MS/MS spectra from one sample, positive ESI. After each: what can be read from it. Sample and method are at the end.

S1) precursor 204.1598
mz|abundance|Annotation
90.9766|9|
109.0649|18|C7H9O+
123.0808|8|C8H11O+
132.0446|7|
144.1386|100|C8H18NO+
145.1420|6|
160.0395|11|
162.0548|5|
169.0861|14|
204.1600|17|precursor
Annotation: Best ion formula, uncertain: C10H22NO3+. (p = 0.55). It comes off at 115 s.

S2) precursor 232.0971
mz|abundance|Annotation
81.0701|10|C6H9+
91.0542|17|C7H7+
95.0856|14|C7H11+
97.0649|11|C6H9O+
119.0860|7|C9H11+
158.0964|19|C11H12N+
161.1325|30|
179.1431|10|
186.0917|100|C12H12NO+
187.0950|15|
Annotation: The ion is C13H14NO3+. A better scan would help confirm this. (p = 0.92). It comes off at 185 s.
Possible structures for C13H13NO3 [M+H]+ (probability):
0.12 5-(1H-indol-3-yl)-2-oxopentanoic acid, O=C(O)C(=O)CCCc1c[nH]c2ccccc12
0.08 (4,6-Dimethyl-2-oxo-2H-quinolin-1-yl)-acetic acid, Cc1ccc2c(c1)c(C)cc(=O)n2CC(=O)O
0.80 none of these

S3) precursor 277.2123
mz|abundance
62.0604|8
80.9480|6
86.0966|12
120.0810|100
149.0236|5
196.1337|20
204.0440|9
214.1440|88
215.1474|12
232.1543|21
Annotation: Precursor loses C2H7N to 232.1543. Fragments with one fitting formula: 86.0966 C5H12N+, 62.0604 C2H8NO+. Candidate ion formulas, none certain: C13H29N2O4+ (score 0.44, explains 73%). It comes off at 152 s.

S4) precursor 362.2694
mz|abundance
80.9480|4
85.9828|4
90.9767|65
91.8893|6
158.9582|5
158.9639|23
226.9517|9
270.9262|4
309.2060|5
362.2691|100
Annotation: Best ion formula, uncertain: C22H36NO3+. Another ion of the same compound would help confirm this. It comes off at 237 s.

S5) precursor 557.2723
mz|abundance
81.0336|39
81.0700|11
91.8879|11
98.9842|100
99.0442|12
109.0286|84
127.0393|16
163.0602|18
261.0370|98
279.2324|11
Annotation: Candidate ion formulas, none certain: C24H46O12P+ (score 0.63, explains 70%); C29H42NaO9+ (score 0.16, explains 70%). Top candidate: [M+H]+ of C24H45O12P. If C24H46O12P+: fragments: 279.2324 C18H31O2+, 261.0370 C6H14O9P+, 163.0602 C6H11O5+, 127.0393 C6H7O3+, 109.0286 C6H5O2+, 99.0442 C5H7O2+, 98.9842 H4O4P+, 81.0700 C6H9+, 81.0336 C5H5O+. It comes off at 219 s.

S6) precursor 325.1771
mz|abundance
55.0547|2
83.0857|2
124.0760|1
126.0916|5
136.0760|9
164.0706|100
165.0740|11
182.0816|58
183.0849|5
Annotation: Fragments with one fitting formula: 136.0760 C8H10NO+, 126.0916 C7H12NO+. It comes off at 174 s.

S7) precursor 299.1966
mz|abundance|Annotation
89.0597|6|
95.0856|4|C7H11+
143.0943|4|
161.1323|3|C12H17+
216.1225|3|C10H18NO4+
219.1379|4|C14H19O2+
237.1597|3|C13H21N2O2+
260.0402|4|
283.1078|4|
299.1965|100|precursor
Annotation: Best ion formula, uncertain: C15H27N2O4+. Another ion of the same compound would help confirm this. (p = 0.66). It comes off at 144 s.

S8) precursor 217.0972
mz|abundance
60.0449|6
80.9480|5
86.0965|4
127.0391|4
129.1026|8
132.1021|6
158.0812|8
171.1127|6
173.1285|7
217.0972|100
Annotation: Fragments with one fitting formula: 60.0449 C2H6NO+. It comes off at 38 s.

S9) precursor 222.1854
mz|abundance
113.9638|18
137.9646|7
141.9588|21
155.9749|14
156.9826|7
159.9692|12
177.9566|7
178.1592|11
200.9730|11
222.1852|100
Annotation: Best ion formula, uncertain: C14H24NO+. It comes off at 167 s.

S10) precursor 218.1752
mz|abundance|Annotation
60.0449|8|C2H6NO+
62.0605|7|C2H8NO+
69.0702|4|C5H9+
85.0649|9|C5H9O+
182.1179|11|
182.1544|15|C11H20NO+
200.1287|19|
200.1649|30|C11H22NO2+
201.1686|5|
218.1751|100|precursor
Annotation: C11H24NO3+; most likely C11H23NO3 as [M+H]+. No structure assigned. (p = 0.77). It comes off at 127 s.
Possible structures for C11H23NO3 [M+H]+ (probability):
0.09 CCCCCCC(O)CC(=O)NCCO (in silico)
0.04 6-(5-hydroxypentylamino)hexanoic acid, O=C(O)CCCCCNCCCCCO
0.87 none of these

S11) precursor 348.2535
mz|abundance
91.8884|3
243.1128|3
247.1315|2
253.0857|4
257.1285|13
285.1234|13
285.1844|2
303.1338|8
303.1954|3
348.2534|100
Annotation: Precursor loses C2H7N to 303.1954. It comes off at 211 s.

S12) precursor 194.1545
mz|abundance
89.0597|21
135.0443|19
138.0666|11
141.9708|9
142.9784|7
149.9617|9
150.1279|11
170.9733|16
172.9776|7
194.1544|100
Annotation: Fragments with one fitting formula: 150.1279 C10H16N+. It comes off at 127 s.

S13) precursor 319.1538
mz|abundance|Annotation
123.0443|4|C7H7O2+
136.0761|14|
147.0807|17|C10H11O+
149.0598|100|C9H9O2+
150.0552|12|
150.0628|8|
173.0962|30|C12H13O+
174.0998|4|
191.1068|15|C12H15O2+
255.1016|10|C16H15O3+
Annotation: Best ion formula, uncertain: C18H23O5+. (p = 0.70). It comes off at 152 s.

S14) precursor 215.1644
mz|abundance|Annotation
69.0702|24|C5H9+
81.0701|51|C6H9+
95.0856|87|C7H11+
97.0649|33|C6H9O+
105.0699|21|C8H9+
119.0858|29|C9H11+
123.0806|21|
133.1014|31|C10H13+
161.1325|100|C12H17+
179.1432|33|C12H19O+
Annotation: C12H23O3+; most likely C12H22O3 as [M+H]+. No structure assigned. (p = 0.85). It comes off at 185 s.

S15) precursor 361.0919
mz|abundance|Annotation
81.0700|17|C6H9+
90.9766|16|
97.0649|12|C6H9O+
137.0963|13|
273.1850|11|
291.1953|21|
309.2052|12|
331.0449|63|C16H11O8+
346.0679|17|C17H14O8+•
361.0918|100|precursor
Annotation: Best ion formula, uncertain: C18H17O8+. (p = 0.84). It comes off at 189 s.
Possible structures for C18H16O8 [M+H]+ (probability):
0.10 Sideritoflavone, COc1c(OC)c(O)c2c(=O)cc(-c3ccc(O)c(O)c3)oc2c1OC
0.06 Arcapillin, COc1cc(-c2cc(=O)c3c(O)c(OC)c(OC)cc3o2)c(O)cc1O
0.03 Thymonin, COc1cc(-c2cc(=O)c3c(O)c(O)c(OC)c(OC)c3o2)ccc1O
0.81 none of these

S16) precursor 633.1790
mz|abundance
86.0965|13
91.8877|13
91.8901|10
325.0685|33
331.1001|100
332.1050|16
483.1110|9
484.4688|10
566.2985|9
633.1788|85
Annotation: Fragments with one fitting formula: 86.0965 C5H12N+. It comes off at 182 s.

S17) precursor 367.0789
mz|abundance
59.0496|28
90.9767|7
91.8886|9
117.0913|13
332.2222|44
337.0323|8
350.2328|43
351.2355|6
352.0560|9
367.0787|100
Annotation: The ion is C18H16NaO7+. A better scan would help confirm this. It comes off at 210 s.

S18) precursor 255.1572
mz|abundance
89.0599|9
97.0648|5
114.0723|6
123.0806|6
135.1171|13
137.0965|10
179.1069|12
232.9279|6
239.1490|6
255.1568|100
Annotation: Fragments with one fitting formula: 97.0648 C6H9O+, 89.0599 C4H9O2+. Often a marker: 89.0599 (polyethylene glycol unit); isomers are possible. It comes off at 184 s.

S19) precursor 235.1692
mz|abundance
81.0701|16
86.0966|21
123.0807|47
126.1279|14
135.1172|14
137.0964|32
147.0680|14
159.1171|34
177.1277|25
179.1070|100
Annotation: Precursor loses C4H8 to 179.1070. Fragments with one fitting formula: 159.1171 C12H15+, 137.0964 C9H13O+, 135.1172 C10H15+, 126.1279 C8H16N+, 123.0807 C8H11O+, 86.0966 C5H12N+, 81.0701 C6H9+. Often a marker: 86.0966 (leucine or isoleucine immonium); isomers are possible. It comes off at 220 s.

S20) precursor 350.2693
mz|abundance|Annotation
81.0701|2|C6H9+
90.9767|5|
95.0855|3|C7H11+
107.0856|2|C8H11+
113.0961|2|C7H13O+
133.1013|2|C10H13+
283.0894|3|
288.2323|6|C19H30NO+
306.2426|2|C19H32NO2+
350.2691|100|precursor
Annotation: C21H36NO3+; most likely C21H35NO3 as [M+H]+. No structure assigned. (p = 0.82). It comes off at 222 s.

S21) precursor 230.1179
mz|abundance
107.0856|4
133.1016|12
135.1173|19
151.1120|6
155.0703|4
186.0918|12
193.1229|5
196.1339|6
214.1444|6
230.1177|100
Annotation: Fragments with one fitting formula: 151.1120 C10H15O+, 135.1173 C10H15+, 133.1016 C10H13+, 107.0856 C8H11+. Candidate ion formulas, none certain: C14H16NO2+ (score 0.38, explains 64%). It comes off at 158 s.

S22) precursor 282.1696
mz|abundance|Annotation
57.0703|3|C4H9+
73.0287|2|C3H5O2+
89.0597|3|
92.0436|2|
108.0445|2|C6H6NO+
133.0860|3|
150.0915|2|C9H12NO+
220.1332|13|C13H18NO2+
264.1707|4|
282.1697|100|precursor
Annotation: Best ion formula, uncertain: C15H24NO4+. (p = 0.74). It comes off at 148 s.

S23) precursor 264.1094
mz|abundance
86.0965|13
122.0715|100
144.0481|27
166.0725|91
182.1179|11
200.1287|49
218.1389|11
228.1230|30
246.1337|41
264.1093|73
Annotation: Fragments with one fitting formula: 166.0725 C6H8N5O+, 122.0715 C6H8N3+, 86.0965 C5H12N+. It comes off at 22 s.

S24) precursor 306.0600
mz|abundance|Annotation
84.0809|21|C5H10N+
86.0966|33|
136.0621|44|C5H6N5+
152.0569|82|C5H6N5O+
173.1287|100|
174.0389|85|
175.0230|23|
190.0127|63|
201.1240|28|
306.0604|39|precursor
Annotation: C10H13KN5O4+; most likely C10H13N5O4 as [M+K]+. No structure assigned. A better scan would help confirm this. (p = 0.85). It comes off at 24 s.
Possible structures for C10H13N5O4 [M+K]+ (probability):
0.14 2'-Deoxyguanosine, N=c1nc(O)c2ncn(C3CC(O)C(CO)O3)c2[nH]1
0.04 Nc1nc(=O)c2ncn(C3OC(CO)CC3O)c2[nH]1
0.82 none of these

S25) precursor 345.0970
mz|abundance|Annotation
60.0448|21|
80.9480|11|
81.0700|13|C6H9+
109.0648|12|C7H9O+
109.1014|12|
123.0806|14|C8H11O+
275.2007|22|
291.1952|26|
315.0496|42|C16H11O7+
345.0968|100|precursor
Annotation: Best ion formula, uncertain: C18H17O7+. (p = 0.66). It comes off at 200 s.

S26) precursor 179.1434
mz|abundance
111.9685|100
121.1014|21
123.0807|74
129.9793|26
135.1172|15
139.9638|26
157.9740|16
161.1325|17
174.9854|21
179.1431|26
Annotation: The ion is C12H19O+. May be an in-source fragment. It comes off at 186 s.

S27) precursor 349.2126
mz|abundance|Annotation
70.0655|2|C4H8N+
84.0811|2|C5H10N+
86.0965|5|C5H12N+
90.9768|2|
91.8882|2|
120.0809|8|C8H10N+
191.1183|4|C11H15N2O+
248.1392|5|
281.2225|3|
349.2122|100|precursor
Annotation: C19H29N2O4+; most likely C19H28N2O4 as [M+H]+. No structure assigned. (p = 0.80). It comes off at 161 s.
Possible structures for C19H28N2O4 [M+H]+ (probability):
0.24 CCCC(=O)NC(CC(C)C)C(=O)NC(Cc1ccccc1)C(=O)O
0.08 CC(C)CC(NC(=O)C(C)C)C(=O)NC(Cc1ccccc1)C(=O)O (in silico)
0.05 CCCC(=O)NC(C(=O)NC(Cc1ccccc1)C(=O)O)C(C)CC
0.63 none of these

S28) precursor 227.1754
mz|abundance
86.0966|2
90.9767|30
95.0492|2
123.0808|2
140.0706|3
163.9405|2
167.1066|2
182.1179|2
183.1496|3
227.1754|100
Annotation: Best ion formula, uncertain: C12H23N2O2+. It comes off at 134 s.

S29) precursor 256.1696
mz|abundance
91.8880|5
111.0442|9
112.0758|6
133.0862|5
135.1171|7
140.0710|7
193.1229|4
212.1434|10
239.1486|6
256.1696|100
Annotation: Best ion formula, uncertain: C17H22NO+. It comes off at 196 s.

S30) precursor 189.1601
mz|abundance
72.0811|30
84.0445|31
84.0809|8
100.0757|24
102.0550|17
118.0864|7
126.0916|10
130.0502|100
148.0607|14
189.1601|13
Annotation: The ion is C9H21N2O2+. It comes off at 19 s.

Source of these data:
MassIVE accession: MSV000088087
